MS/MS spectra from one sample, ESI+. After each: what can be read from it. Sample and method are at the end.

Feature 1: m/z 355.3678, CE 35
[338.340, 96];
[333.405, 50];
[302.015, 46];
[285.010, 77];
[256.232, 54];
[135.116, 62] C10H15+;
[128.107, 55] C7H14NO+;
[123.035, 56];
[111.117, 59] C8H15+;
[97.101, 73] C7H13+;
[83.086, 92] C6H11+;
[71.086, 54] C5H11+;
[69.070, 100] C5H9+;
[57.071, 47] C4H9+
Call: Ion formula probably C22H47N2O+. This scan alone may not settle the call. Retention time: 1036 s.

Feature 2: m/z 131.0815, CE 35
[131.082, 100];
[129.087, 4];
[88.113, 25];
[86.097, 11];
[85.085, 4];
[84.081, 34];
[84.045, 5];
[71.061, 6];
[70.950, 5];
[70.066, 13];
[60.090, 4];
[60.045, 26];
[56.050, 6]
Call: Composition C5H11N2O2+; not identified further. Retention time: 1036 s.

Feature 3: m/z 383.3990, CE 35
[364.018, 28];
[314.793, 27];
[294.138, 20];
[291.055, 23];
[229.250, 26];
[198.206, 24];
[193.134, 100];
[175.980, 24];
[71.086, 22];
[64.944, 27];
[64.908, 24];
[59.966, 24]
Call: Small ions: 71.086 C5H11+. Tentative formulas, best first: C24H51N2O+, score 0.17. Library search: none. Retention time: 1037 s.

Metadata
Source: Bacteroides thetaiotaomicron
Instrument: Thermo Q-Exactive HF
Preparation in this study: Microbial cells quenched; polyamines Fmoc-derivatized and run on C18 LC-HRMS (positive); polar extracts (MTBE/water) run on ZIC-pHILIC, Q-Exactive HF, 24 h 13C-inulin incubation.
Strain: ATCC 29148
Treatment: 13C-labelled inulin tracer
Material: microbial cells
Time: 24 h
Method: HILIC-HRMS
Study: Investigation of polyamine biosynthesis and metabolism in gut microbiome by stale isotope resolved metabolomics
